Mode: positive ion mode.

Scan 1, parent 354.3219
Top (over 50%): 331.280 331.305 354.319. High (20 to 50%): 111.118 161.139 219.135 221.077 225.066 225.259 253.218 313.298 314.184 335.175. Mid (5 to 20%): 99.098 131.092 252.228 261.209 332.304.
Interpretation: Small ions: 161.139 C6H17N4O+, 111.118 C8H15+. tR 443 s.

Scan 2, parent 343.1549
Top (over 50%): 163.075 [C10H11O2+]. High (20 to 50%): 105.033 [C7H5O+]. Mid (5 to 20%): 163.042 164.046 164.082 269.250 299.269 341.296. Low (up to 5%): 152.160 163.013 191.161 221.094 267.234 267.271 278.286 305.266 328.281 341.240.
Interpretation: [M+H]+ of C20H22O5; best candidate, uncertain: Di(propylene glycol) dibenzoate, CC(COCC(C)OC(=O)c1ccccc1)OC(=O)c1ccccc1. This scan alone may not settle the call. Estimated probability 0.58. tR 444 s.
Chance of each structure for C20H22O5 [M+H]+: 0.58 Di(propylene glycol) dibenzoate, CC(COCC(C)OC(=O)c1ccccc1)OC(=O)c1ccccc1; 0.05 2-(2-benzoyloxypropoxy)propyl benzoate, CC(COC(=O)c1ccccc1)OCC(C)OC(=O)c1ccccc1; 0.05 3-(3-benzoyloxypropoxy)propyl benzoate, O=C(OCCCOCCCOC(=O)c1ccccc1)c1ccccc1; 0.32 not listed

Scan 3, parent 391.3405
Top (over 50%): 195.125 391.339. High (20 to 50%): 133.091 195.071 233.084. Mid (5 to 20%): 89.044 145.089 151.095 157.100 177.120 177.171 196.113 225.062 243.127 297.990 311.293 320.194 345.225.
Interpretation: Best ion formula, uncertain: C22H47O5+. This scan alone may not settle the call. Some main peaks are unassigned, so the spectrum may be mixed. tR 443 s.

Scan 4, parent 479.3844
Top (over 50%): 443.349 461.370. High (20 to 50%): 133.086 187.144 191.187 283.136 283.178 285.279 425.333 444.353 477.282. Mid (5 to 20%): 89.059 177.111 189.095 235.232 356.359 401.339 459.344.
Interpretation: Precursor loses C6H6 to 401.339. Small ions: 89.059 C4H9O2+. Commonly read as 89.059 (polyethylene glycol unit), though other structures fit. tR 440 s.

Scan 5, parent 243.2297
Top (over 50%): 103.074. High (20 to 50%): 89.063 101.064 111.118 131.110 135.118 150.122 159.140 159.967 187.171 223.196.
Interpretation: No annotation. tR 439 s.

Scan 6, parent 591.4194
Top (over 50%): 411.362 [C29H47O+]. High (20 to 50%): 412.363. Mid (5 to 20%): 393.355 [C29H45+] 411.291 413.375 [C29H49O+] 429.370 [C29H49O2+] 589.435 591.423 [precursor]. Low (up to 5%): 412.305 413.348 430.374.
Interpretation: C35H59O7+; most likely C35H58O7 as [M+H]+. No structure assigned. This scan alone may not settle the call. Estimated probability 0.74. tR 433 s.
Chance of each structure for C35H58O7 [M+H]+: 0.33 CCC(CCC(C)C1CCC2C3C(=O)C=C4CC(OC5OC(CO)C(O)C(O)C5O)CCC4(C)C3CCC12C)C(C)C; 0.67 not listed

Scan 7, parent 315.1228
Top (over 50%): 149.059 [C9H9O2+]. Mid (5 to 20%): 97.107 105.034 [C7H5O+] 148.986 150.068 259.167. Low (up to 5%): 83.086 [C6H11+] 149.007 150.041 151.045 259.120 295.267 298.212 313.285.
Interpretation: [M+H]+ of C18H18O5; best candidate, uncertain: Diethylene glycol dibenzoate, O=C(OCCOCCOC(=O)c1ccccc1)c1ccccc1. This scan alone may not settle the call. Estimated probability 0.70. tR 443 s.
Chance of each structure for C18H18O5 [M+H]+: 0.70 Diethylene glycol dibenzoate, O=C(OCCOCCOC(=O)c1ccccc1)c1ccccc1; 0.30 not listed

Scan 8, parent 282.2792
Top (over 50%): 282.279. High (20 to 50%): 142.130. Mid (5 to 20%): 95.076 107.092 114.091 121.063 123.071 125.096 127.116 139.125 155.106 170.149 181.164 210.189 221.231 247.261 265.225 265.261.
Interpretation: Composition C18H36NO+; not identified further. This scan alone may not settle the call. tR 434 s.

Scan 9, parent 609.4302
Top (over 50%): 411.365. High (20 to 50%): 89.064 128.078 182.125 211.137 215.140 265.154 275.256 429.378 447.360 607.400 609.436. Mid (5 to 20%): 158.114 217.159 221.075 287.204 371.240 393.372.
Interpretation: Best ion formula, uncertain: C35H61O8+. This scan alone may not settle the call. Some main peaks are unassigned, so the spectrum may be mixed. tR 445 s.

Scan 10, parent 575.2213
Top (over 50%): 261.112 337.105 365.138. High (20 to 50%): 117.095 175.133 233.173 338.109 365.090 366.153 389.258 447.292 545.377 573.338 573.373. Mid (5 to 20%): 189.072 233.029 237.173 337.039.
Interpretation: Best ion formula, uncertain: C31H36NaO9+. This scan alone may not settle the call. tR 441 s.

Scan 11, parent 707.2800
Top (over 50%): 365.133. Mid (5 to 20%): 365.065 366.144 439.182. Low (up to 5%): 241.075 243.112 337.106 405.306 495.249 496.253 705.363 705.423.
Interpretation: [2M+Na]+ of C20H22O5; a weak lead is Di(propylene glycol) dibenzoate, CC(COCC(C)OC(=O)c1ccccc1)OC(=O)c1ccccc1 or something close to it. Another ion of the same compound would help confirm this. Estimated probability 0.62. tR 436 s.

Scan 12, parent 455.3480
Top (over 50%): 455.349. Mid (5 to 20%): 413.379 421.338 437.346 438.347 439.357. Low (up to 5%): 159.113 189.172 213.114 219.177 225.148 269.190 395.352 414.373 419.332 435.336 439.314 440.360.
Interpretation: Best ion formula, uncertain: C30H47O3+. This scan alone may not settle the call. tR 437 s.

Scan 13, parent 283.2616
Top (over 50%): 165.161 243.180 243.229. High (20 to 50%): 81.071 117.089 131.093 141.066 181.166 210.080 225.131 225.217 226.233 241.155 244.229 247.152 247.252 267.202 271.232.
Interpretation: Best ion formula, uncertain: C18H35O2+. This scan alone may not settle the call. Some main peaks are unassigned, so the spectrum may be mixed. tR 438 s.

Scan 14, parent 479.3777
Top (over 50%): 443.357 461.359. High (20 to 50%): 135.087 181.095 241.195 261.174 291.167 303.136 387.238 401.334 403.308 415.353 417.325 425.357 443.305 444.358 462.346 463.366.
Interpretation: Precursor loses 2 H2O to 443.357, C6H6 to 401.334. tR 442 s.

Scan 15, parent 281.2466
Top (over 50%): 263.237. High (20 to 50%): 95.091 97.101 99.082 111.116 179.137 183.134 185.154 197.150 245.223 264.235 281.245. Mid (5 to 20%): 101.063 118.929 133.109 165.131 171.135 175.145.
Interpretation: Composition C18H33O2+; not identified further. Some main peaks are unassigned, so the spectrum may be mixed. tR 440 s.

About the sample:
Source: Homo sapiens
MS platform: maXis
Extract: 80% methanol
Material: skin swab
Clinical group: deceased
Method: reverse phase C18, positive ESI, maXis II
Treatment: decomposition of donor body outdoors
Data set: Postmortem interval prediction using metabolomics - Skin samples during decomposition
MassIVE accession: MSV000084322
